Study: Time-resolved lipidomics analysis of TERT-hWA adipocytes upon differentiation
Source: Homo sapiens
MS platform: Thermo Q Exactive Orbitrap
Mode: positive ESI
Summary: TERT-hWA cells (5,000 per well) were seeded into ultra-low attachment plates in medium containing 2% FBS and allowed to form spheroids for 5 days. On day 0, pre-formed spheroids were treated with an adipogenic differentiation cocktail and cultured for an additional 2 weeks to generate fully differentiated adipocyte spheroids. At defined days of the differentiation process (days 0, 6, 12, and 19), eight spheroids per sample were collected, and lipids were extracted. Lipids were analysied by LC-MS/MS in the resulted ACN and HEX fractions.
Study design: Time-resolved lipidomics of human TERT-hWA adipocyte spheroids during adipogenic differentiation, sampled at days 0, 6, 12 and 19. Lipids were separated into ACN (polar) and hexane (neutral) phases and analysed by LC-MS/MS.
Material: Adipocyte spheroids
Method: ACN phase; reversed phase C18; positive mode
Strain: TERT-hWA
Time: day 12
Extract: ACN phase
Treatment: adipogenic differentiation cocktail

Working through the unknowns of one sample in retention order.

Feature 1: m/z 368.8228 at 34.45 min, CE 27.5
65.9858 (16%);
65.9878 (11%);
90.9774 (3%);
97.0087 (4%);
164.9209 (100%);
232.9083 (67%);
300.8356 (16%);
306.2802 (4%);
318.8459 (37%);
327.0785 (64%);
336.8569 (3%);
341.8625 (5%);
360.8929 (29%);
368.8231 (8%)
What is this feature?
Reads as inorganic or metal-containing ion. The spectrum may be mixed.

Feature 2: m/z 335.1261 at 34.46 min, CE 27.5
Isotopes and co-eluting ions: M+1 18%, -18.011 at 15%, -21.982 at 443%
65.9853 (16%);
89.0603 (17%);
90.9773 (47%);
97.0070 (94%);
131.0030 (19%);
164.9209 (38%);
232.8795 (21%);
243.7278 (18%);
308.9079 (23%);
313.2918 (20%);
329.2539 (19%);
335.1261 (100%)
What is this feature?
Composition C19H20NaO4+; not identified further. Another ion of the same compound would help confirm this. Much of the strong signal is not assigned to this ion.

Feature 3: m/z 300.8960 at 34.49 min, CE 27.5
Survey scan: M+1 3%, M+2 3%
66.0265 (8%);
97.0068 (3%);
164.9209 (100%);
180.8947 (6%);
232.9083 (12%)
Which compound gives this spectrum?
Reads as inorganic or metal-containing ion.

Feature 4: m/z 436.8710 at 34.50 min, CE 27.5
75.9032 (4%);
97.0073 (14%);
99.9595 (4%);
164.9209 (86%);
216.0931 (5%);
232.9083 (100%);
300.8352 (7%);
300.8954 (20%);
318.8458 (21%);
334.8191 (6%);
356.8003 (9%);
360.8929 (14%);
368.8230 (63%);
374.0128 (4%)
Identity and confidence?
Reads as inorganic or metal-containing ion. The spectrum may be mixed.

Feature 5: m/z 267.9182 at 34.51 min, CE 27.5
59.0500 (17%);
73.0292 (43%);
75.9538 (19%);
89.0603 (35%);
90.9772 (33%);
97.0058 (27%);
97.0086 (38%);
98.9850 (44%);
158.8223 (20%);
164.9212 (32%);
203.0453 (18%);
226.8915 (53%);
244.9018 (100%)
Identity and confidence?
Reads as inorganic or metal-containing ion. The spectrum may be mixed.

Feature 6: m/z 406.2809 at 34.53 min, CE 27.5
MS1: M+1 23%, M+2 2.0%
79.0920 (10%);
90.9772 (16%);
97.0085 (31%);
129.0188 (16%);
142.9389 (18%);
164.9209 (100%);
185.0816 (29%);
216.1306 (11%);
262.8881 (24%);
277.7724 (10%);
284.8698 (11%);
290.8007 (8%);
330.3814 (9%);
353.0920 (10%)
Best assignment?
Tentative composition C20H40NO7+. This spectrum alone may not be enough to confirm it. Much of the strong signal is not assigned to this ion.

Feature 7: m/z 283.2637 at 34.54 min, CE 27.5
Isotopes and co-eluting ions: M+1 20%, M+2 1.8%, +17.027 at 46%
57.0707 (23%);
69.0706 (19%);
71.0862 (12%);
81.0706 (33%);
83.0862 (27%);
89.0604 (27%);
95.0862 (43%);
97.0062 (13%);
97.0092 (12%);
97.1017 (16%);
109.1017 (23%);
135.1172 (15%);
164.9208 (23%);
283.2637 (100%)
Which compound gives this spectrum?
Ion C18H35O2+, likely [M+H]+ of C18H34O2; structure open.
Peak assignments: m/z 57.0707 C4H9+; m/z 69.0706 C5H9+; m/z 71.0862 C5H11+; m/z 81.0706 C6H9+; m/z 83.0862 C6H11+; m/z 95.0862 C7H11+; m/z 97.1017 C7H13+; m/z 109.1017 C8H13+; m/z 135.1172 C10H15+; m/z 283.2637 C18H35O2+ (precursor)

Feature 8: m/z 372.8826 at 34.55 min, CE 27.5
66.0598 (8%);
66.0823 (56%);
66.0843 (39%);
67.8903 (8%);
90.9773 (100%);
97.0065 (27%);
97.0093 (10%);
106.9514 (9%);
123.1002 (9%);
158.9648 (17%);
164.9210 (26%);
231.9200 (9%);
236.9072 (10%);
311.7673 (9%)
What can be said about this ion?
Reads as inorganic or metal-containing ion. This scan alone may not settle the call. The spectrum may be mixed.
